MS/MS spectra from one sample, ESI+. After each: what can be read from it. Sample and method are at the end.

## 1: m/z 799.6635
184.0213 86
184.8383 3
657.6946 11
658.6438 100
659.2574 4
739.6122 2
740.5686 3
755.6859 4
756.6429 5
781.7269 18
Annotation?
The ion is C46H92N2O6P+. A better scan would help confirm this. Eluted at 58.8 min.

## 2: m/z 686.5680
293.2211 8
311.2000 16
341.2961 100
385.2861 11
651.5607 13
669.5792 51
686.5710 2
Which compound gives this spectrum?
Best ion formula, uncertain: C43H76NO5+. A better scan would help confirm this. Some main peaks are unassigned, so the spectrum may be mixed. Eluted at 58.2 min.

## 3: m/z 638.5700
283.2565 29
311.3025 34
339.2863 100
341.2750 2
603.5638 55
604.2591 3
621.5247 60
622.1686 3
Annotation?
Best ion formula, uncertain: C39H76NO5+. Eluted at 58.8 min.

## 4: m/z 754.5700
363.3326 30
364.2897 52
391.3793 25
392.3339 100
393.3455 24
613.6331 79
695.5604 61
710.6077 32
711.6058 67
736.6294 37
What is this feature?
Best ion formula, uncertain: C43H81NO7P+. Eluted at 59.3 min.

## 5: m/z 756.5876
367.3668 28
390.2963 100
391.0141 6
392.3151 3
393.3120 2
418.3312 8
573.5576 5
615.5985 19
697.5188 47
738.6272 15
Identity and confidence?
The ion is C43H83NO7P+. A better scan would help confirm this. Eluted at 58.7 min.

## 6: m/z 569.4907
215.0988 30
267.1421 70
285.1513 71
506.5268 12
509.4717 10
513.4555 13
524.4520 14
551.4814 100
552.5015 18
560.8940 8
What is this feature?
Best ion formula, uncertain: C38H65O3+. Eluted at 59.5 min.

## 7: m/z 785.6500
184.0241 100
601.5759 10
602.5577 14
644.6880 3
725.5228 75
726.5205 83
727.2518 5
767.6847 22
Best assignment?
Best ion formula, uncertain: C45H90N2O6P+. Some main peaks are unassigned, so the spectrum may be mixed. Eluted at 58.6 min.

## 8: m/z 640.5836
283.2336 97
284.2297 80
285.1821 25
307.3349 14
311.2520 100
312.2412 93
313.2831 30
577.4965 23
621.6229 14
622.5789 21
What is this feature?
Best ion formula, uncertain: C39H78NO5+. Some main peaks are unassigned, so the spectrum may be mixed. Eluted at 58.5 min.

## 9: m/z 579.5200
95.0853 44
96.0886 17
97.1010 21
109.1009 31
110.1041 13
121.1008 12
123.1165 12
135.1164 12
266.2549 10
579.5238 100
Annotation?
Small ions: 135.1164 C10H15+, 123.1165 C9H15+, 121.1008 C9H13+, 109.1009 C8H13+, 97.1010 C7H13+, 95.0853 C7H11+. No formula scored well. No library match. Eluted at 58.6 min.

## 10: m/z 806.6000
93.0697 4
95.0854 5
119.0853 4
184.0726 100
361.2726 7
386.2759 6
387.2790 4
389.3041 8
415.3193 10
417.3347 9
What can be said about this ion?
Best ion formula, uncertain: C47H85NO7P+. (p = 0.69). Eluted at 58.8 min.
Assigned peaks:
- m/z 417.3347 C27H45O3+
- m/z 415.3193 C27H43O3+
- m/z 389.3041 C25H41O3+
- m/z 361.2726 C23H37O3+
- m/z 184.0726 C5H15NO4P+
- m/z 119.0853 C9H11+
- m/z 95.0854 C7H11+

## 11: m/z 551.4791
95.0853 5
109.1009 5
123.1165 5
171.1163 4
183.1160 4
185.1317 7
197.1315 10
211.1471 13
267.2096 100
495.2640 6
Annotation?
Best ion formula, uncertain: C38H63O2+. (p = 0.55). Eluted at 59.5 min.
Candidates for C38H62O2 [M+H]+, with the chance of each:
- 0.18 CCCCCCCCCCCCCCCCCC(=O)OCC=C(C)C=CC=C(C)C=CC1=C(C)C=CCC1(C)C (in silico)
- 0.82 something else
Assigned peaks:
- m/z 267.2096 C20H27+
- m/z 211.1471 C16H19+
- m/z 197.1315 C15H17+
- m/z 185.1317 C14H17+
- m/z 183.1160 C14H15+
- m/z 171.1163 C13H15+
- m/z 123.1165 C9H15+
- m/z 109.1009 C8H13+
- m/z 95.0853 C7H11+

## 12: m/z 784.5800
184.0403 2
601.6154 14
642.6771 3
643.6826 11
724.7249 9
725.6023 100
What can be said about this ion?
Best ion formula, uncertain: C44H83NO8P+. A better scan would help confirm this. Some main peaks are unassigned, so the spectrum may be mixed. Eluted at 58.6 min.

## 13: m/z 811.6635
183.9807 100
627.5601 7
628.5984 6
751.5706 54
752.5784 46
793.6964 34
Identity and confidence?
Best ion formula, uncertain: C47H92N2O6P+. A better scan would help confirm this. Eluted at 58.7 min.

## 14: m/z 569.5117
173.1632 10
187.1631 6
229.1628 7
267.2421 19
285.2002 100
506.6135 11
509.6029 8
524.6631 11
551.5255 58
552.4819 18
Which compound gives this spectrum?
Best ion formula, uncertain: C35H69O5+. A better scan would help confirm this. Some main peaks are unassigned, so the spectrum may be mixed. Eluted at 58.4 min.

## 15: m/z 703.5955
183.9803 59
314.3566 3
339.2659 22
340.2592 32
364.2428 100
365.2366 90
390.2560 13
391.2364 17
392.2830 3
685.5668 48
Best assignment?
Best ion formula, uncertain: C43H79N2O5+. This ion alone may not settle the call. Eluted at 58.9 min.

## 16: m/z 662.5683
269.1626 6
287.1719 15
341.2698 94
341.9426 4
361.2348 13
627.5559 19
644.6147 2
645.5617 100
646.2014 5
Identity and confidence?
Best ion formula, uncertain: C41H76NO5+. A better scan would help confirm this. (p = 0.81). Eluted at 59.1 min.
Assigned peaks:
- m/z 627.5559 C41H73NO3+•
- m/z 361.2348 C22H33O4+
- m/z 341.2698 C23H35NO+•

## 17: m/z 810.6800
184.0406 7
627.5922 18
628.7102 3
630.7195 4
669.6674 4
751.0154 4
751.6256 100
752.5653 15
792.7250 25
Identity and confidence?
Best ion formula, uncertain: C48H92NO8+. A better scan would help confirm this. Eluted at 58.7 min.

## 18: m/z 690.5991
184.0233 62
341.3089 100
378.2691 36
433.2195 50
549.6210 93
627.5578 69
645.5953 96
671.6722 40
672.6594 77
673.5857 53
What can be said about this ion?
Best ion formula, uncertain: C43H80NO5+. Eluted at 58.8 min.

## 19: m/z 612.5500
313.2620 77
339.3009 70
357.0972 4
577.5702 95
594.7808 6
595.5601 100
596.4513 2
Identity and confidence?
Best ion formula, uncertain: C37H74NO5+. A better scan would help confirm this. Some main peaks are unassigned, so the spectrum may be mixed. Eluted at 58.5 min.

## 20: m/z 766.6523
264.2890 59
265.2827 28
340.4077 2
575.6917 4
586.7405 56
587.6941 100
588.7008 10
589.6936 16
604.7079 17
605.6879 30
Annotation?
The ion is C46H88NO7+. A better scan would help confirm this. Some main peaks are unassigned, so the spectrum may be mixed. Eluted at 59.0 min.

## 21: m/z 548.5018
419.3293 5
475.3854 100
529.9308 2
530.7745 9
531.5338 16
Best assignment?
The ion is C35H66NO3+. A better scan would help confirm this. Some main peaks are unassigned, so the spectrum may be mixed. Eluted at 59.2 min.

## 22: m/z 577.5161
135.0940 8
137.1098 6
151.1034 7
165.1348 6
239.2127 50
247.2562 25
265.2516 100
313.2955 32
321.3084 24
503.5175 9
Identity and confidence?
The ion is C37H69O4+. Eluted at 58.5 min.

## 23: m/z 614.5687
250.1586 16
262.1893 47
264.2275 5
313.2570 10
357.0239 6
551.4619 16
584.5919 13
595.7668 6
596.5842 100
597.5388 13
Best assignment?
Best ion formula, uncertain: C37H76NO5+. A better scan would help confirm this. Some main peaks are unassigned, so the spectrum may be mixed. Eluted at 58.3 min.

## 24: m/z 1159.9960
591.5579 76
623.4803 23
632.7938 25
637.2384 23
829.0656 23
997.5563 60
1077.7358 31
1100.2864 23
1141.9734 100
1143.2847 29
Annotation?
Best ion formula, uncertain: C70H136NaO10+. This ion alone may not settle the call. Eluted at 58.4 min.

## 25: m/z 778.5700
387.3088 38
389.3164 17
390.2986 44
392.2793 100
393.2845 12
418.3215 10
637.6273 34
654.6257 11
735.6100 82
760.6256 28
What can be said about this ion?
Best ion formula, uncertain: C45H81NO7P+. A better scan would help confirm this. Eluted at 59.3 min.

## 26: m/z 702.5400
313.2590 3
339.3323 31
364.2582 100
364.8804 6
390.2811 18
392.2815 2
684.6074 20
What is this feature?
The ion is C39H77NO7P+. Likely class: Glycerophospholipids. A better scan would help confirm this. (p = 0.97). Eluted at 59.2 min.
Assigned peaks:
- m/z 364.2582 C18H39NO4P+

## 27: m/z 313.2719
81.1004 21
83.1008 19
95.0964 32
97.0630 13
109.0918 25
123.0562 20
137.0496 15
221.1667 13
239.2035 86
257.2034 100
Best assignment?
The ion is C19H37O3+. A better scan would help confirm this. Some main peaks are unassigned, so the spectrum may be mixed. Eluted at 58.2 min.

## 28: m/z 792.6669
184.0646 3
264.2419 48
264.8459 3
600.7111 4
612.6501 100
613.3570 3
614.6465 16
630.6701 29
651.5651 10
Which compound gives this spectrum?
The ion is C48H90NO7+. A better scan would help confirm this. Eluted at 58.7 min.

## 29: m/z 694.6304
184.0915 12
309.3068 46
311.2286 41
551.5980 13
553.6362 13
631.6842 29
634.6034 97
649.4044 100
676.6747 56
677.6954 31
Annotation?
Best ion formula, uncertain: C43H84NO5+. Some main peaks are unassigned, so the spectrum may be mixed. Eluted at 58.7 min.

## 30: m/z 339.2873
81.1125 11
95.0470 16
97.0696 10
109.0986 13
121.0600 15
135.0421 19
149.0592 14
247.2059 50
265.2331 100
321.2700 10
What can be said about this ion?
The ion is C21H39O3+. A better scan would help confirm this. Some main peaks are unassigned, so the spectrum may be mixed. Eluted at 58.6 min.

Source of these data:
Species: Mus musculus
MS platform: LTQ Orbitrap Velos
Material: lung
Method: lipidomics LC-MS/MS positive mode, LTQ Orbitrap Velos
Time: 4 days
Data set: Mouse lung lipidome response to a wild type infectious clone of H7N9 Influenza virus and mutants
